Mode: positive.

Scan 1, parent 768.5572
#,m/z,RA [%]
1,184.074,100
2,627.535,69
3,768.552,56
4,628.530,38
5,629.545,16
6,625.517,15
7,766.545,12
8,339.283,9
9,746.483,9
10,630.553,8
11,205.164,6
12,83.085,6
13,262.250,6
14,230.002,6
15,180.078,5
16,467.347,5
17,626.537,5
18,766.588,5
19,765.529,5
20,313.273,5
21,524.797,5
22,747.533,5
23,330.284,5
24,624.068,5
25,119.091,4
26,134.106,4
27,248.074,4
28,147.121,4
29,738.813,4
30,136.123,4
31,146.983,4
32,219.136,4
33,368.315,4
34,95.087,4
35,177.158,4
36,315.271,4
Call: Ion formula probably C43H79NO8P+. Class: Glycerophospholipids. Estimated probability 0.83. Observed at 11.1 min.
Peaks:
  83.085 = C6H11+
  184.074 = C5H15NO4P+
  313.273 = C19H37O3+
  368.315 = C22H42NO3+
  627.535 = C41H71O4+ (loss of C2H8NO4P)
  628.530 = C40H70NO4+ (loss of C3H9O4P)
  768.552 = C43H79NO8P+ (precursor)

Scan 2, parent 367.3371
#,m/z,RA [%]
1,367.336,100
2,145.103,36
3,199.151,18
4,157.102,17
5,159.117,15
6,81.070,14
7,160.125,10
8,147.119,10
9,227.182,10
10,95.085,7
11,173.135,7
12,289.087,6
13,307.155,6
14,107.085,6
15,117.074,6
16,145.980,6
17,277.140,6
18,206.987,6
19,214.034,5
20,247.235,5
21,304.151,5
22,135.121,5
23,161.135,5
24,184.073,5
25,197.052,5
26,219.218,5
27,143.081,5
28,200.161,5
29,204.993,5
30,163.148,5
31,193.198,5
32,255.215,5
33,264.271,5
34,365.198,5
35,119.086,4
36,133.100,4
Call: Ion formula probably C27H43+. Observed at 10.5 min.

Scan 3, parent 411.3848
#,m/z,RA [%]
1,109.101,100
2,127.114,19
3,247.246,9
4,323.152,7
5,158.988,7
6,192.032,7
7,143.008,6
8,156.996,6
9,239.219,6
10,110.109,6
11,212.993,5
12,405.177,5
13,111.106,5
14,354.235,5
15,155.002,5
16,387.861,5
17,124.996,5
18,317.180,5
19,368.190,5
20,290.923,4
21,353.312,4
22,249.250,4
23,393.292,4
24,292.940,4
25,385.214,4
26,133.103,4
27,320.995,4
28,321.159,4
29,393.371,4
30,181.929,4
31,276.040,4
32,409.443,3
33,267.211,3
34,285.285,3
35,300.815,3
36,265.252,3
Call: Ion formula probably C26H51O3+. Estimated probability 0.57. Observed at 11.3 min.
Peaks:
  109.101 = C8H13+

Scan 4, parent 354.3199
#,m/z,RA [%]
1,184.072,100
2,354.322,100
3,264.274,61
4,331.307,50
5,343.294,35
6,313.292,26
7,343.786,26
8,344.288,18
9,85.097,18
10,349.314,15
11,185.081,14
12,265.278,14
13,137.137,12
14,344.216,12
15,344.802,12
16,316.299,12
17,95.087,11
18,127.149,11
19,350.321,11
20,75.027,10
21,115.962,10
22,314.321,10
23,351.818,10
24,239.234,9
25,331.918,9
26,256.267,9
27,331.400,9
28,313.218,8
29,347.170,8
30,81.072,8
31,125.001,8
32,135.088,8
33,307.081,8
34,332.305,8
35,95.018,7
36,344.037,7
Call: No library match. Formula: undetermined. Low-mass fragments fit 95.087 C7H11+. Observed at 10.6 min.

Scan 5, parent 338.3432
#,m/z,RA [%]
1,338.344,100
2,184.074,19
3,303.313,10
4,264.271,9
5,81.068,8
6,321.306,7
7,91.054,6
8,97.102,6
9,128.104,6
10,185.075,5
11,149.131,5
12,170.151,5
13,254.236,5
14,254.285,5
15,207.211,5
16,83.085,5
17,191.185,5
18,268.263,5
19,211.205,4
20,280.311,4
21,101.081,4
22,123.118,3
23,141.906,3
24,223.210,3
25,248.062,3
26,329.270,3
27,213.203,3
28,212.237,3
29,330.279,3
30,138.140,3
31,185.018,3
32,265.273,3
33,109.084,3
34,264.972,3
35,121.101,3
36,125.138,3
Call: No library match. Formula: undetermined. Low-mass fragments fit 123.118 C9H15+, 121.101 C9H13+, 101.081 C3H9N4+, 97.102 C7H13+, 91.054 C7H7+, 83.085 C6H11+. Observed at 11.3 min.

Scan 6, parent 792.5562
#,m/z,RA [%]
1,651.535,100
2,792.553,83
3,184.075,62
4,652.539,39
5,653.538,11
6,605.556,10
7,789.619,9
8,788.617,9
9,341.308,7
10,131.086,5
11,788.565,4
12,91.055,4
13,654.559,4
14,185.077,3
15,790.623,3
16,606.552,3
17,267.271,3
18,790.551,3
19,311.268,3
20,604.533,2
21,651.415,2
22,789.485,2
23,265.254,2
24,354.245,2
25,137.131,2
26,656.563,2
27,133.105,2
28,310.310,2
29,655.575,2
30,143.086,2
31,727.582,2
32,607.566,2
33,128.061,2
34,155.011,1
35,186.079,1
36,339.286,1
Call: Ion formula C45H79NO8P+; adduct and structure open. Observed at 10.8 min.

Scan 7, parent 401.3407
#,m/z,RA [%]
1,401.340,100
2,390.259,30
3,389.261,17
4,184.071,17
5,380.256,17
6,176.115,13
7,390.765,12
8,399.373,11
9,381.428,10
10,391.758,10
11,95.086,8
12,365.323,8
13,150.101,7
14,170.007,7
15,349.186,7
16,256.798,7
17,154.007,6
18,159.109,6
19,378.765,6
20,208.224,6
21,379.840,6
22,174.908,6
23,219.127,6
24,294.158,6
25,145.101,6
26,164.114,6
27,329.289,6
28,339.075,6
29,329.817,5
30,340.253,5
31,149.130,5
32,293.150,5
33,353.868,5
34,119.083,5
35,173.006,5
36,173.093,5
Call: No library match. Formula: undetermined. Low-mass fragments fit 145.101 C11H13+, 95.086 C7H11+. Observed at 10.8 min.

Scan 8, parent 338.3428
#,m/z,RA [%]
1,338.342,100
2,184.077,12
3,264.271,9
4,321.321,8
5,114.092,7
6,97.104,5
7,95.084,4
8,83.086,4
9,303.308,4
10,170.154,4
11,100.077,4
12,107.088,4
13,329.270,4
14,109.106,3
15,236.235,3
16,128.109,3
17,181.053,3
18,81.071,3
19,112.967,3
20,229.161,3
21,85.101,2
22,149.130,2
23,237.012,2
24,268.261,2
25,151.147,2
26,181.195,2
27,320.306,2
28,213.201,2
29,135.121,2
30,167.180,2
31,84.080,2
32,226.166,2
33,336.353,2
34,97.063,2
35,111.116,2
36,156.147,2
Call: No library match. Formula: undetermined. Low-mass fragments fit 167.180 C12H23+, 114.092 C6H12NO+, 100.077 C5H10NO+, 85.101 C6H13+, 83.086 C6H11+. Observed at 11.3 min.

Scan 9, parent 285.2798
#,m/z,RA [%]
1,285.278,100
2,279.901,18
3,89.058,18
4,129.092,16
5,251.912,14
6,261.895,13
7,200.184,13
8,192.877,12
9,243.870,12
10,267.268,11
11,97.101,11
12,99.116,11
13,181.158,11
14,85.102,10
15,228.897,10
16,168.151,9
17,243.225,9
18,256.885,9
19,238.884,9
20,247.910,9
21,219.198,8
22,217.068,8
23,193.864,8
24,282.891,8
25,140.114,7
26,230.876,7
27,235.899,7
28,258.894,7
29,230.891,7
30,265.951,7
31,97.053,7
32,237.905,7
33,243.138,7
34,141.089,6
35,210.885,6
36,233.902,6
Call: Ion formula probably C18H37O2+. Observed at 11.0 min.

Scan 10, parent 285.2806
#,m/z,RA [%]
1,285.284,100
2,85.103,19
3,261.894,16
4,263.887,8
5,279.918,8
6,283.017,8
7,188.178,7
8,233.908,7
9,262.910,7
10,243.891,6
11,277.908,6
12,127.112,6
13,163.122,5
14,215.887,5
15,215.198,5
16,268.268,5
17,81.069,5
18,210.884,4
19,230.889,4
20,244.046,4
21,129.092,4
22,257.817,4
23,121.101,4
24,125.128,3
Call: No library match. Formula: undetermined. Low-mass fragments fit 129.092 C7H13O2+, 127.112 C8H15O+. Observed at 11.0 min.

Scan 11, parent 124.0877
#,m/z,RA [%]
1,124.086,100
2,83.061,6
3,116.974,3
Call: Ion formula probably C6H10N3+. A better scan would help confirm this. Estimated probability 0.63. Observed at 11.5 min.
Peaks:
  83.061 = C4H7N2+ (loss of C2H3N)
  124.086 = C6H10N3+ (precursor)

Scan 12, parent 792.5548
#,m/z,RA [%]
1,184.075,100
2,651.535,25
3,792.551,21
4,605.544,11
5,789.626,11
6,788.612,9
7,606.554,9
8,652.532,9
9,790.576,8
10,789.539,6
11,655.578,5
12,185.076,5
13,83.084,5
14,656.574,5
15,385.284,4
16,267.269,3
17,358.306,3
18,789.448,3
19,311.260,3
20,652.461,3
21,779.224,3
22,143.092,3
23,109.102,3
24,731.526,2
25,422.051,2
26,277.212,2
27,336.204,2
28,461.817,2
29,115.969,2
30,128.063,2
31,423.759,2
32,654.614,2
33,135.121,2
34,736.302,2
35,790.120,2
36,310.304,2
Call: Ion formula C45H79NO8P+; adduct and structure open. A better scan would help confirm this. Observed at 10.6 min.

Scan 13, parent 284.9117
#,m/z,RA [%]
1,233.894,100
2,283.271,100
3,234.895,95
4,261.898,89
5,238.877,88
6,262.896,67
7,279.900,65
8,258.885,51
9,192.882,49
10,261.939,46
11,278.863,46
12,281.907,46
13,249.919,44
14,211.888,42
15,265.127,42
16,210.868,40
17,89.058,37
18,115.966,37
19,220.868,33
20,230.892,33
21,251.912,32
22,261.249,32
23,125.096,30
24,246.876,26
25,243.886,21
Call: Reads as inorganic or metal-containing ion. Estimated probability 0.65. Observed at 10.5 min.

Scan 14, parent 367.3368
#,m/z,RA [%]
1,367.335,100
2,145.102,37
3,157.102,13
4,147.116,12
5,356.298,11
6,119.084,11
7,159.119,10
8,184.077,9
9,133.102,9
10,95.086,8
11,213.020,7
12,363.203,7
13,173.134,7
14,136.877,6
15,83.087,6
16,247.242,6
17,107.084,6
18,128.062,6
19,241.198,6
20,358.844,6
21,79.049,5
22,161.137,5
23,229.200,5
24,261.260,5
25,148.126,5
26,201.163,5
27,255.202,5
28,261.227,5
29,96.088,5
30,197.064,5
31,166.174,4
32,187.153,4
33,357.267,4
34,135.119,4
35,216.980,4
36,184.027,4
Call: Ion formula C27H43+; adduct and structure open. Observed at 10.5 min.

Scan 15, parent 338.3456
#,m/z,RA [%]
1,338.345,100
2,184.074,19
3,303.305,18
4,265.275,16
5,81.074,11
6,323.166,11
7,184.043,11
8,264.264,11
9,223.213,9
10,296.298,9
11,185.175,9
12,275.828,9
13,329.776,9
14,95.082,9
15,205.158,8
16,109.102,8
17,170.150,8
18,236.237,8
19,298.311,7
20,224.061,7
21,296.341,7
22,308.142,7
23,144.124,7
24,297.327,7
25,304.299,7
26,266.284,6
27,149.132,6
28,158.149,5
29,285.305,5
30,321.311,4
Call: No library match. Formula: undetermined. Precursor loses C3H6 to 296.298. Low-mass fragments fit 109.102 C8H13+. Observed at 11.3 min.

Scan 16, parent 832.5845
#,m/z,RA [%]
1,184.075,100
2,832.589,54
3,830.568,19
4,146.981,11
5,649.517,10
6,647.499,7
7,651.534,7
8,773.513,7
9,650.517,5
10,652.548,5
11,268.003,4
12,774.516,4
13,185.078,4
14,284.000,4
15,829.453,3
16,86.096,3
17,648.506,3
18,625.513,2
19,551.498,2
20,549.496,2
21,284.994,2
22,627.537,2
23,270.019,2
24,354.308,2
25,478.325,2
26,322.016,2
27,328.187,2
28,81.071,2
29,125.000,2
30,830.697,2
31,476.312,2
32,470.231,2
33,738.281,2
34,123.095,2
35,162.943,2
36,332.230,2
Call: Ion formula C48H83NO8P+; adduct and structure open. A better scan would help confirm this. Observed at 11.5 min.

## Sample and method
Sample origin: Mus musculus
Acquired on: Bruker impact HD (Q-TOF)
Preparation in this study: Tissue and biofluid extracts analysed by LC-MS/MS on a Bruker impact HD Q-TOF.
This injection: treatment: saline (vehicle control); time: embryonic day 17.5; material: fetal intestine
Project: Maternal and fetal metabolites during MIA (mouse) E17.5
